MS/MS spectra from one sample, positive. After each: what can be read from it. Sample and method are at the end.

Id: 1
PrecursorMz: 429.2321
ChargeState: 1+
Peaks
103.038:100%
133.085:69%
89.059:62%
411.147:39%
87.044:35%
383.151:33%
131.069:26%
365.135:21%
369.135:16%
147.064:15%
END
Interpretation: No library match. No confident formula. Small ions: 133.085 C6H13O3+, 131.069 C6H11O3+, 103.038 C4H7O3+, 89.059 C4H9O2+, 87.044 C4H7O2+. Often a marker: 133.085 (polyethylene glycol unit), 89.059 (polyethylene glycol unit); isomers are possible. tR 3.5 min.

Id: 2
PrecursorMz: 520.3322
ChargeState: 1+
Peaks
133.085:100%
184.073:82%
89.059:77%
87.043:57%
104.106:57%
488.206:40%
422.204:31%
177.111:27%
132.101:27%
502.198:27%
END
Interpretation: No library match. No confident formula. Small ions: 133.085 C6H13O3+, 104.106 C5H14NO+, 89.059 C4H9O2+, 87.043 C4H7O2+. Often a marker: 133.085 (polyethylene glycol unit), 104.106 (choline), 89.059 (polyethylene glycol unit); isomers are possible. tR 3.6 min.

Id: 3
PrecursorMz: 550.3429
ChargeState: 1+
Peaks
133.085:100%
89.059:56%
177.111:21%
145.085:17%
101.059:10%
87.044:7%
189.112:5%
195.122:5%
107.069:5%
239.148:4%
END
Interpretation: [M+NH4]+ of C23H48O13; a weak lead is OCCOCCOCCOCC(COCCOCCO)(COCCOCCO)COCCOCCO or something close to it. tR 3.6 min.

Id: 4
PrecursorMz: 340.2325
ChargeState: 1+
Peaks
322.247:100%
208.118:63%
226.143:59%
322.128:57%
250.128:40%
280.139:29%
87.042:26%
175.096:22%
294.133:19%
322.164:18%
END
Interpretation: Best ion formula, uncertain: C15H34NO7+. This scan alone may not settle the call. tR 3.6 min.

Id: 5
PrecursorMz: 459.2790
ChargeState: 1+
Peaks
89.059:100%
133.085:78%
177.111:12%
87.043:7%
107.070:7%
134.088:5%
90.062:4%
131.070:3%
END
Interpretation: [M+H]+ of C20H42O11, probably decaethylene glycol, OCCOCCOCCOCCOCCOCCOCCOCCOCCOCCO. Likely class: Organooxygen compounds. tR 3.7 min.
Candidates for C20H42O11 [M+H]+, with the chance of each: decaethylene glycol, OCCOCCOCCOCCOCCOCCOCCOCCOCCOCCO (0.70); other (0.30)

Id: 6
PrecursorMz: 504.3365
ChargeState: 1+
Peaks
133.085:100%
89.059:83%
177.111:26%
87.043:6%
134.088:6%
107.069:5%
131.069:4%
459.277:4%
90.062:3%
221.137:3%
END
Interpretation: [M+NH4]+ of C22H46O11; best candidate, uncertain: CCOCCOCCOCCOCCOCCOCCOCCOCCOCCOCCO. Likely class: Organooxygen compounds. tR 3.7 min.
Candidates for C22H46O11 [M+NH4]+, with the chance of each: CCOCCOCCOCCOCCOCCOCCOCCOCCOCCOCCO (0.64); OCCOCCOCCOCCOCCCCOCCOCCOCCOCCOCCO (0.03); other (0.33)

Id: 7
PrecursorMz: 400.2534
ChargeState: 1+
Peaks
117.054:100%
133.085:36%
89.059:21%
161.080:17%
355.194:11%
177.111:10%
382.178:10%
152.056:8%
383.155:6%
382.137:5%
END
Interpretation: Ion C17H38NO9+, likely [M+NH4]+ of C17H34O9; structure open. Likely class: Carboxylic acids and derivatives. tR 3.7 min.
Candidates for C17H34O9 [M+NH4]+, with the chance of each: CCOCCOCCOCCOCCOCCOCCOCC(=O)OC (0.50); CCOC(=O)CCOCCOCCOCCOCCOCCOCCO (0.14); other (0.36)

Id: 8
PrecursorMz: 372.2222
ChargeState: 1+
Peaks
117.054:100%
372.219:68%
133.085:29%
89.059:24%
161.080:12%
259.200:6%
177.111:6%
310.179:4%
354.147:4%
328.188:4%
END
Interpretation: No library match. Candidate ion formulas, none certain: C15H34NO9+, score 0.83. Small ions: 161.080 C7H13O4+, 133.085 C6H13O3+, 117.054 C5H9O3+, 89.059 C4H9O2+. Often a marker: 133.085 (polyethylene glycol unit), 89.059 (polyethylene glycol unit); isomers are possible. tR 3.7 min.

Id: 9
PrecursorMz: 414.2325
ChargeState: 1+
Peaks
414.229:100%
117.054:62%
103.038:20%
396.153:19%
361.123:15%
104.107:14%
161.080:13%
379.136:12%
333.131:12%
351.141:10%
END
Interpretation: Ion formula C17H36NO10+; adduct and structure open. Likely class: Carboxylic acids and derivatives. This scan alone may not settle the call. tR 3.8 min.

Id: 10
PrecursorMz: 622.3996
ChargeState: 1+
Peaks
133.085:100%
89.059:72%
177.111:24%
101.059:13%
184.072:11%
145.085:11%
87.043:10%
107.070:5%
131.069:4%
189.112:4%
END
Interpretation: Ion C27H60NO14+, likely [M+NH4]+ of C27H56O14; structure open. Likely class: Organooxygen compounds. tR 3.8 min.
Candidates for C27H56O14 [M+NH4]+, with the chance of each: COCCOCCOCCOCCOCCOCCOCCOCCOCCOCCOCCOCCOCCO (0.24); OCCOCCOCCOCCOCCOCCOCCCOCCOCCOCCOCCOCCOCCO (in silico) (0.04); CC(COCCOCCOCCOCCOCCOCCO)OCCOCCOCCOCCOCCOCCO (in silico) (0.03); CC(O)COCCOCCOCCOCCOCCOCCOCCOCCOCCOCCOCCOCCO (in silico) (0.03); other (0.66)

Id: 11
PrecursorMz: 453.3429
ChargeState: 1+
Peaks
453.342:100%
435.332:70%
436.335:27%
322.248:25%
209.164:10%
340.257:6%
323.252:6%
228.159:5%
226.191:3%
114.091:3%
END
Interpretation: [M+H]+ of C24H44N4O4; best candidate, uncertain: O=C1CCCCCNC(=O)CCCCCNC(=O)CCCCCNC(=O)CCCCCN1. tR 3.9 min.
Candidates for C24H44N4O4 [M+H]+, with the chance of each: O=C1CCCCCNC(=O)CCCCCNC(=O)CCCCCNC(=O)CCCCCN1 (0.65); other (0.35)

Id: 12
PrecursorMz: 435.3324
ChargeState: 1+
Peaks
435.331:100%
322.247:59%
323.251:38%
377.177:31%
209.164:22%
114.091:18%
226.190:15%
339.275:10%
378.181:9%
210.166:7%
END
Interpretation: Best ion formula, uncertain: C24H43N4O3+. tR 4.0 min.

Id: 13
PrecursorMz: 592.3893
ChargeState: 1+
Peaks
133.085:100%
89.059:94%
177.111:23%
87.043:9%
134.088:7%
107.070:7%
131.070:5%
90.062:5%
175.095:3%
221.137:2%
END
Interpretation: Ion C26H58NO13+, likely [M+NH4]+ of C26H54O13; structure open. Likely class: Organooxygen compounds. tR 4.0 min.
Candidates for C26H54O13 [M+NH4]+, with the chance of each: CCOCCOCCOCCOCCOCCOCCOCCOCCOCCOCCOCCOCCO (0.43); OCCOCCOCCOCCOCCOCCCCOCCOCCOCCOCCOCCOCCO (0.05); other (0.52)

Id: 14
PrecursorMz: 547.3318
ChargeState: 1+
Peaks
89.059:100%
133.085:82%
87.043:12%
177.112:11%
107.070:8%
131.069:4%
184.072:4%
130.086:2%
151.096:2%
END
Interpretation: [M+H]+ of C24H50O13, probably dodecaethylene glycol, OCCOCCOCCOCCOCCOCCOCCOCCOCCOCCOCCOCCO. Likely class: Organooxygen compounds. tR 4.0 min.
Candidates for C24H50O13 [M+H]+, with the chance of each: dodecaethylene glycol, OCCOCCOCCOCCOCCOCCOCCOCCOCCOCCOCCOCCO (0.84); other (0.16)

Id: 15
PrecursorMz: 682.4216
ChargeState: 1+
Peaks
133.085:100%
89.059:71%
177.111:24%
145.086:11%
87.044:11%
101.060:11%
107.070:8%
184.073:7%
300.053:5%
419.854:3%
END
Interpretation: Ion C29H64NO16+, likely [M+NH4]+ of C29H60O16; structure open. tR 4.0 min.
Candidates for C29H60O16 [M+NH4]+, with the chance of each: OCCOCCOCCOCCOCCOCCOCCOCC(O)COCCOCCOCCOCCOCCOCCO (in silico) (0.09); COC(O)COCCOCCOCCOCCOCCOCCOCCOCCOCCOCCOCCOCCOCCO (0.05); OCCOCCOCCOCCOCCOCCOCC(O)CC(O)COCCOCCOCCOCCOCCOCCO (in silico) (0.03); other (0.83)

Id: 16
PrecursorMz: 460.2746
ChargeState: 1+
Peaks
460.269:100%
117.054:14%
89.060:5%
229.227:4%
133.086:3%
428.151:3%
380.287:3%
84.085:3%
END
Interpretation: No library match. No confident formula. Small ions: 133.086 C6H13O3+, 117.054 C5H9O3+, 89.060 C4H9O2+. Often a marker: 133.086 (polyethylene glycol unit), 89.060 (polyethylene glycol unit); isomers are possible. tR 4.1 min.

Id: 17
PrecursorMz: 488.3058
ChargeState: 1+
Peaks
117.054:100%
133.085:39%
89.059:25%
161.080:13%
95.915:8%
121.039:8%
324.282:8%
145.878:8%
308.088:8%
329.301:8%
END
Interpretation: Ion C21H46NO11+, likely [M+NH4]+ of C21H42O11; structure open. This scan alone may not settle the call. tR 4.1 min.
Candidates for C21H42O11 [M+NH4]+, with the chance of each: CCOC(=O)CCOCCOCCOCCOCCOCCOCCOCCOCCO (0.10); CCOCCOCCOCCOCCOCCOCCOCCOCCOCC(=O)OC (0.10); other (0.80)

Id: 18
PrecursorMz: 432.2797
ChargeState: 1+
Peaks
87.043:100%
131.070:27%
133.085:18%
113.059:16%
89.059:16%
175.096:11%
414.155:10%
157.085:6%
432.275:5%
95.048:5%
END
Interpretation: [M+NH4]+ of C18H38O10; best candidate, uncertain: Nonaethylene glycol, OCCOCCOCCOCCOCCOCCOCCOCCOCCO. tR 4.1 min.
Candidates for C18H38O10 [M+NH4]+, with the chance of each: Nonaethylene glycol, OCCOCCOCCOCCOCCOCCOCCOCCOCCO (0.61); other (0.39)

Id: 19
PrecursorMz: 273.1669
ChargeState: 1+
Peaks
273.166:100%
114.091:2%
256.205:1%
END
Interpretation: Ion formula C12H26NaO5+; adduct and structure open. Another ion of the same compound would help confirm this. tR 4.2 min.

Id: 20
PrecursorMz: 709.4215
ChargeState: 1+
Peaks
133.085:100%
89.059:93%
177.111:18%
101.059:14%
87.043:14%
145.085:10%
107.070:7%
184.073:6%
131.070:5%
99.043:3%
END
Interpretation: Best ion formula, uncertain: C31H65O17+. Another ion of the same compound would help confirm this. tR 4.2 min.

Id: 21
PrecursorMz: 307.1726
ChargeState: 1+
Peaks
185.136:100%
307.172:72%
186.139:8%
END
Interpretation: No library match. Candidate ion formulas, none certain: C18H27O2S+, score 0.84. The first would be C18H26O2S as [M+H]+. tR 4.2 min.

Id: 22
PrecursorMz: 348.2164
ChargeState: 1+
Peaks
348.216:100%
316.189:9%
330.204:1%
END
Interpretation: Ion C20H30NO4+, likely [M+H]+ of C20H29NO4; structure open. tR 4.2 min.

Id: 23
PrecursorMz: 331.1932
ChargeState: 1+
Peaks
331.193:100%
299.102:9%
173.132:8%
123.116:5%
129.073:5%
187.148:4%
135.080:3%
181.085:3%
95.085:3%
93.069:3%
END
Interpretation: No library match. No confident formula. Small ions: 173.132 C13H17+, 123.116 C9H15+, 95.085 C7H11+, 93.069 C7H9+. tR 4.2 min.

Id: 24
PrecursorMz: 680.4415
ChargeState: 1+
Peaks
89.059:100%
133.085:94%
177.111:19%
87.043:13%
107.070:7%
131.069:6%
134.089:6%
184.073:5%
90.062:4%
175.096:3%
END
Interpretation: Ion C30H66NO15+, likely [M+NH4]+ of C30H62O15; structure open. Likely class: Organooxygen compounds. tR 4.3 min.
Candidates for C30H62O15 [M+NH4]+, with the chance of each: CCOCCOCCOCCOCCOCCOCCOCCOCCOCCOCCOCCOCCOCCOCCO (0.43); OCCOCCOCCOCCOCCOCCOCCCCOCCOCCOCCOCCOCCOCCOCCO (0.17); other (0.40)

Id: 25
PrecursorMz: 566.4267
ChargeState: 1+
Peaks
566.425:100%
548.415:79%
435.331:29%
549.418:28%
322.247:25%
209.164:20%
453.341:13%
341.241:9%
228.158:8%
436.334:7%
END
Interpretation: Ion C30H56N5O5+, likely [M+H]+ of C30H55N5O5; structure open. tR 4.3 min.
Candidates for C30H55N5O5 [M+H]+, with the chance of each: O=C1CCCCCNC(=O)CCCCCNC(=O)CCCCCNC(=O)CCCCCNC(=O)CCCCCN1 (0.45); other (0.55)

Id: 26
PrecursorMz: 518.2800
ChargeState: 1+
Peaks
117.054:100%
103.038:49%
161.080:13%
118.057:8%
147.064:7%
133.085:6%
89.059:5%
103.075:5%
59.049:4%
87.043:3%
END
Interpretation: [M+NH4]+ of C21H40O13; best candidate, uncertain: COC(=O)COCCOCCOCCOCCOCCOCCOCCOCCOCC(=O)O. Likely class: Carboxylic acids and derivatives. tR 4.4 min.
Candidates for C21H40O13 [M+NH4]+, with the chance of each: COC(=O)COCCOCCOCCOCCOCCOCCOCCOCCOCC(=O)O (0.66); other (0.34)

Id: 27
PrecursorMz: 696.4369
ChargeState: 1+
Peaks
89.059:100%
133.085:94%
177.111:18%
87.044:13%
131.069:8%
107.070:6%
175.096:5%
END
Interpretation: [M+NH4]+ of C30H62O16, probably HO-PEG15-OH, OCCOCCOCCOCCOCCOCCOCCOCCOCCOCCOCCOCCOCCOCCOCCO. Likely class: Organooxygen compounds. tR 4.4 min.
Candidates for C30H62O16 [M+NH4]+, with the chance of each: HO-PEG15-OH, OCCOCCOCCOCCOCCOCCOCCOCCOCCOCCOCCOCCOCCOCCOCCO (0.89); other (0.11)

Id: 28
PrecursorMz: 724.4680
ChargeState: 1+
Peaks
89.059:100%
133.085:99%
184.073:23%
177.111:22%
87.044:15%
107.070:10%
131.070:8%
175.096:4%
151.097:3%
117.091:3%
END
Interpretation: Best ion formula, uncertain: C32H70NO16+. tR 4.4 min.
Candidates for C32H66O16 [M+NH4]+, with the chance of each: OCCOCCOCCOCCOCCOCCOCCOCCCCOCCOCCOCCOCCOCCOCCOCCO (in silico) (0.11); CCOCCOCCOCCOCCOCCOCCOCCOCCOCCOCCOCCOCCOCCOCCOCCO (0.04); other (0.85)

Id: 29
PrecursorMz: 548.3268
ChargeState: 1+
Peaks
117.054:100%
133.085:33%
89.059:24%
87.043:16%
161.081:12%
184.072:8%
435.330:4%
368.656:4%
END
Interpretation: [M+NH4]+ of C23H46O13, probably COC(=O)COCCOCCOCCOCCOCCOCCOCCOCCOCCOCCO. Likely class: Carboxylic acids and derivatives. tR 4.5 min.
Candidates for C23H46O13 [M+NH4]+, with the chance of each: COC(=O)COCCOCCOCCOCCOCCOCCOCCOCCOCCOCCO (0.73); O=C(O)CCOCCOCCOCCOCCOCCOCCOCCOCCOCCOCCO (0.04); other (0.23)

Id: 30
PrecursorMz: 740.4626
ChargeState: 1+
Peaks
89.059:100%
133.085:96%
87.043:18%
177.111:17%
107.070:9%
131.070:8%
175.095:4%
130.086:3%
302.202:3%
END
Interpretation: [M+NH4]+ of C32H66O17, probably HO-PEG16-OH, OCCOCCOCCOCCOCCOCCOCCOCCOCCOCCOCCOCCOCCOCCOCCOCCO. tR 4.5 min.
Candidates for C32H66O17 [M+NH4]+, with the chance of each: HO-PEG16-OH, OCCOCCOCCOCCOCCOCCOCCOCCOCCOCCOCCOCCOCCOCCOCCOCCO (0.84); other (0.16)

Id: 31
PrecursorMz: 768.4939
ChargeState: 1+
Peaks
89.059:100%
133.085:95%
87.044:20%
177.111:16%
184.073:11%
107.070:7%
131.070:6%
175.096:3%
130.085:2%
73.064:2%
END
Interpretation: Ion C34H74NO17+, likely [M+NH4]+ of C34H70O17; structure open. tR 4.5 min.
Candidates for C34H70O17 [M+NH4]+, with the chance of each: CCC(CO)(COCCOCCOCCOCCOCCOCCOCCO)COCCOCCOCCOCCOCCOCCOCCO (in silico) (0.07); CCC(COCCOCCOCCOCCO)(COCCOCCOCCOCCOCCO)COCCOCCOCCOCCOCCO (in silico) (0.04); other (0.89)

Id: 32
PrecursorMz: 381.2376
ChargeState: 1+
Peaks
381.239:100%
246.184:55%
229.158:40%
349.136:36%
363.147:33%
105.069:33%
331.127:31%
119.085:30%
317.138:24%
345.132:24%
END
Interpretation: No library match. No confident formula. Small ions: 119.085 C9H11+, 105.069 C8H9+. tR 4.6 min.

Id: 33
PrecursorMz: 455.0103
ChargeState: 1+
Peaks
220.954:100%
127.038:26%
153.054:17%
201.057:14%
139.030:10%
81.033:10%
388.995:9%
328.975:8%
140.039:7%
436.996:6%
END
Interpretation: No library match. No confident formula. Small ions: 153.054 C8H9O3+, 127.038 C6H7O3+, 81.033 C5H5O+. tR 4.6 min.

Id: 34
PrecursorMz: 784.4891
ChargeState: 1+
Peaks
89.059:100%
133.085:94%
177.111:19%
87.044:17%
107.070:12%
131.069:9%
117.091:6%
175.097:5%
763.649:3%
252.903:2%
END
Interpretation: [M+NH4]+ of C34H70O18, probably HO-PEG17-OH, OCCOCCOCCOCCOCCOCCOCCOCCOCCOCCOCCOCCOCCOCCOCCOCCOCCO. Likely class: Organooxygen compounds. tR 4.6 min.
Candidates for C34H70O18 [M+NH4]+, with the chance of each: HO-PEG17-OH, OCCOCCOCCOCCOCCOCCOCCOCCOCCOCCOCCOCCOCCOCCOCCOCCOCCO (0.87); other (0.13)

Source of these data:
Source given for the study: environmental samples
Instrument: LTQ Orbitrap Elite
Study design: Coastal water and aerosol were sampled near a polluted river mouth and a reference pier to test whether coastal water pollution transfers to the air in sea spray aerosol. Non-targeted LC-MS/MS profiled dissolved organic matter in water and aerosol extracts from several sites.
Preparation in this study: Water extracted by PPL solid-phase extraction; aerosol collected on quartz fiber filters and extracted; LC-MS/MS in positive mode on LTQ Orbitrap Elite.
Sample: method: LC-MS/MS positive mode, LTQ Orbitrap Elite; latitude and longitude as deposited: 32.63 N, 117.14 W; extract: PPL solid-phase extraction; material: seawater or river water; setting: surf zone
Project: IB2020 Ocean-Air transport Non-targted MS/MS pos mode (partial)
